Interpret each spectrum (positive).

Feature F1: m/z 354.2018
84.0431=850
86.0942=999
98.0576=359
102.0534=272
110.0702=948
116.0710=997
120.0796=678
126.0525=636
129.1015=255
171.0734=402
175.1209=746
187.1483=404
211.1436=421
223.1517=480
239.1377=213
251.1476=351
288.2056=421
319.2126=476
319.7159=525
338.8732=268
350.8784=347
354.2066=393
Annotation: Tentative composition C17H28N3O5+. A better scan would help confirm this. It comes off at 2.9 min.

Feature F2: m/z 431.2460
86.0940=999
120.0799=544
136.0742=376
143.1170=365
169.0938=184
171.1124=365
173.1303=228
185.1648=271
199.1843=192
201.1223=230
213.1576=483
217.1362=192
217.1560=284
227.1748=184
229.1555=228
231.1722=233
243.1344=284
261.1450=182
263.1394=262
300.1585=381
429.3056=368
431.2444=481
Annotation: By mass alone: 120.0799 C8H10N+. It comes off at 2.9 min.

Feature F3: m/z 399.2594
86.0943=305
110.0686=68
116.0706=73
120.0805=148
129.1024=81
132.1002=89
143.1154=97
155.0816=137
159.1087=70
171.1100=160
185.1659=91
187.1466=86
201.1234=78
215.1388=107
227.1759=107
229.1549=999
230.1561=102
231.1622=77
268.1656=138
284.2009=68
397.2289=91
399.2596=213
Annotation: Likely formula C19H34N4O5 ([M+H]+, ion C19H35N4O5+). It comes off at 2.9 min.
Peak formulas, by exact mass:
  116.0706: C5H10NO2+
  120.0805: C8H10N+
  129.1024: C6H13N2O+
  155.0816: C7H11N2O2+
  201.1234: C9H17N2O3+
  215.1388: C10H19N2O3+
  227.1759: C12H23N2O2+
  229.1549: C11H21N2O3+
  268.1656: C13H22N3O3+
  399.2596: C19H35N4O5+ (precursor)

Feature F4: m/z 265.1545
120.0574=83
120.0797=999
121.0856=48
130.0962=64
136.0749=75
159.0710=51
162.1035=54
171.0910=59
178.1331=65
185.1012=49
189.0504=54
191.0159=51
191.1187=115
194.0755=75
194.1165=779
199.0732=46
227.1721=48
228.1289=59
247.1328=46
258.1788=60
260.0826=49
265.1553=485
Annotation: Likely formula C14H20N2O3 ([M+H]+, ion C14H21N2O3+). Class: Carboxylic acids and derivatives. It comes off at 2.9 min.
Peak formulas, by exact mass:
  120.0797: C8H10N+
  136.0749: C8H10NO+
  171.0910: C11H11N2+ (loss of C3H10O3)
  194.1165: C11H16NO2+ (loss of C3H5NO)
  265.1553: C14H21N2O3+ (precursor)

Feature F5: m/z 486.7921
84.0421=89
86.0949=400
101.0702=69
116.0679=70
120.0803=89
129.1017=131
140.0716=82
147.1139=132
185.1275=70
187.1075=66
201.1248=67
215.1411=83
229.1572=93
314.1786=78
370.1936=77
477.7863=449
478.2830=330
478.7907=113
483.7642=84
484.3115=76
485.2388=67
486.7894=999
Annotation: By mass alone: 120.0803 C8H10N+, 101.0702 C4H9N2O+. It comes off at 3.0 min.

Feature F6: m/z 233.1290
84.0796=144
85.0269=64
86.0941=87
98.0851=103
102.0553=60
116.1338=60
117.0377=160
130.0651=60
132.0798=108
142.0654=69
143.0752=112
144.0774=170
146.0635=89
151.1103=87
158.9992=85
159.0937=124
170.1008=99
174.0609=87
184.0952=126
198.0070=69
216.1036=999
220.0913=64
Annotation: Ion formula C13H17N2O2+; adduct and structure open. It comes off at 2.9 min.

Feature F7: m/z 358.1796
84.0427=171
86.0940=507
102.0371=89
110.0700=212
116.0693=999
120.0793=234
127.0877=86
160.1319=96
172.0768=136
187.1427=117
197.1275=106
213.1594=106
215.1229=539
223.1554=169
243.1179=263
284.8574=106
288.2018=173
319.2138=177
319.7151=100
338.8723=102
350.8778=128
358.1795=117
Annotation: Ion formula C16H28N3O4S+; adduct and structure open. A better scan would help confirm this. It comes off at 3.0 min.

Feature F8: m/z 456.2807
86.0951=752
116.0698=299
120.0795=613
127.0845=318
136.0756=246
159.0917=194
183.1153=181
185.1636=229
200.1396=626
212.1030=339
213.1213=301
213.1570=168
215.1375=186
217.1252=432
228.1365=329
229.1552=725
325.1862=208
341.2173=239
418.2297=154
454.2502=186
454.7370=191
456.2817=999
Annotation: Likely formula C21H37N5O6 ([M+H]+, ion C21H38N5O6+). A better scan would help confirm this. It comes off at 2.9 min.
Peak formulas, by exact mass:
  116.0698: C5H10NO2+
  136.0756: C8H10NO+
  159.0917: C10H11N2+
  185.1636: C10H21N2O+
  200.1396: C9H18N3O2+
  212.1030: C9H14N3O3+
  213.1213: C8H15N5O2+•
  228.1365: C13H16N4+•
  229.1552: C11H21N2O3+
  325.1862: C15H25N4O4+
  341.2173: C16H29N4O4+
  456.2817: C21H38N5O6+ (precursor)

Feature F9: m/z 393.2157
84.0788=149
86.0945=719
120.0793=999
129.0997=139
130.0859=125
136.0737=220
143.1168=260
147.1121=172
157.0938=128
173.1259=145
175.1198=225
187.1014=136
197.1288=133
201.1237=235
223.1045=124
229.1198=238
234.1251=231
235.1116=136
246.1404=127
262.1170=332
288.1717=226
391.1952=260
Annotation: Tentative composition C19H29N4O5+. A better scan would help confirm this. It comes off at 2.9 min.

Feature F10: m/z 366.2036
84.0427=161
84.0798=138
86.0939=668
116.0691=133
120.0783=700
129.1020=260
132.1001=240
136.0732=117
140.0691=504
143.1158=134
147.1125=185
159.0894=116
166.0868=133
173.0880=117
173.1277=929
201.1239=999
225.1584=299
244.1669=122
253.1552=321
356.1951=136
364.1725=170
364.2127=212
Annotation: Tentative composition C18H28N3O5+. It comes off at 3.0 min.
Peak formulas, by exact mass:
  84.0798: C5H10N+
  129.1020: C6H13N2O+
  147.1125: C6H15N2O2+
  166.0868: C9H12NO2+
  173.1277: C8H17N2O2+
  201.1239: C9H17N2O3+
  225.1584: C12H21N2O2+
  253.1552: C13H21N2O3+
Chance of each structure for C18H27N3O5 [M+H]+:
  14% Ser-Leu-Phe, CC(C)CC(NC(=O)C(N)CO)C(=O)NC(Cc1ccccc1)C(=O)O
  10% Leu-Ser-Phe, CC(C)CC(N)C(=O)NC(CO)C(=O)NC(Cc1ccccc1)C(=O)O
  7% Ser-Ile-Phe, CCC(C)C(NC(=O)C(N)CO)C(=O)NC(Cc1ccccc1)C(=O)O
  69% other

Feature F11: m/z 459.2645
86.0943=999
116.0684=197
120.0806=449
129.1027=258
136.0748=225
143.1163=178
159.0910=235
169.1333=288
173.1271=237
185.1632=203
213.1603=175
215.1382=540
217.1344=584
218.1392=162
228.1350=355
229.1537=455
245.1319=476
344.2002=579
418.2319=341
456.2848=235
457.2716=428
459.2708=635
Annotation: By mass alone: 169.1333 C9H17N2O+, 159.0910 C10H11N2+, 129.1027 C6H13N2O+, 120.0806 C8H10N+. It comes off at 2.9 min.

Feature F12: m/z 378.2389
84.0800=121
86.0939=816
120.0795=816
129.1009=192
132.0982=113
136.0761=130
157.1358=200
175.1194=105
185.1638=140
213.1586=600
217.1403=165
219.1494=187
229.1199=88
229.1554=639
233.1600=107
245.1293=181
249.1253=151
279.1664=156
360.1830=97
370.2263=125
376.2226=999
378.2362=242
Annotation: Tentative composition C20H32N3O4+. A better scan would help confirm this. It comes off at 3.0 min.

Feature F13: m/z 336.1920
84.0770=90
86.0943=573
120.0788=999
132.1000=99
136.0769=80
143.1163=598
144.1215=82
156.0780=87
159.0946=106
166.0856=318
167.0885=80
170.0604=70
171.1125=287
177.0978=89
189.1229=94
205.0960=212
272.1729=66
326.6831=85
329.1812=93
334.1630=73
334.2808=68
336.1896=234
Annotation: Likely formula C17H25N3O4 ([M+H]+, ion C17H26N3O4+). A better scan would help confirm this. It comes off at 3.0 min.
Peak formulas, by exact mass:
  166.0856: C9H12NO2+
  170.0604: C11H8NO+
  171.1125: C8H15N2O2+
  189.1229: C8H17N2O3+
  205.0960: C11H13N2O2+
  336.1896: C17H26N3O4+ (precursor)
Chance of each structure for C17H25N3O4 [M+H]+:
  28% Phe-Gly-Leu, CC(C)CC(NC(=O)CNC(=O)C(N)Cc1ccccc1)C(=O)O
  13% Gly-Phe-Leu, CC(C)CC(NC(=O)C(Cc1ccccc1)NC(=O)CN)C(=O)O
  4% Leu-Gly-Phe, CC(C)CC(N)C(=O)NCC(=O)NC(Cc1ccccc1)C(=O)O
  4% Gly-Phe-Ile, CCC(C)C(NC(=O)C(Cc1ccccc1)NC(=O)CN)C(=O)O
  3% Phe-Gly-Ile, CCC(C)C(NC(=O)CNC(=O)C(N)Cc1ccccc1)C(=O)O
  48% other

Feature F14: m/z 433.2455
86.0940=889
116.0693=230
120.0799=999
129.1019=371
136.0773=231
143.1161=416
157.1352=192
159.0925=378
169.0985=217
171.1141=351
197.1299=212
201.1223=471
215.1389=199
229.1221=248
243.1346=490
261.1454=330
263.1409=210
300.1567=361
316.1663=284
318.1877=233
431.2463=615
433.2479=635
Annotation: By mass alone: 129.1019 C6H13N2O+, 120.0799 C8H10N+. It comes off at 2.9 min.

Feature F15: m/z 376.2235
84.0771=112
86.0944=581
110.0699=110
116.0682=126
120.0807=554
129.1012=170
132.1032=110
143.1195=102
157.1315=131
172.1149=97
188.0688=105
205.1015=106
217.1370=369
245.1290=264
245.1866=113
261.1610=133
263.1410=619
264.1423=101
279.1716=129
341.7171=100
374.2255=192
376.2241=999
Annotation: Ion formula C20H30N3O4+; adduct and structure open. A better scan would help confirm this. It comes off at 3.0 min.

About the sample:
Organism: Mus musculus
MS platform: maXis
Preparation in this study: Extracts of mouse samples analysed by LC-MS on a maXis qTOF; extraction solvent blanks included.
Sample: genotype: Iga knockout; model: MUP-uPA
Dataset: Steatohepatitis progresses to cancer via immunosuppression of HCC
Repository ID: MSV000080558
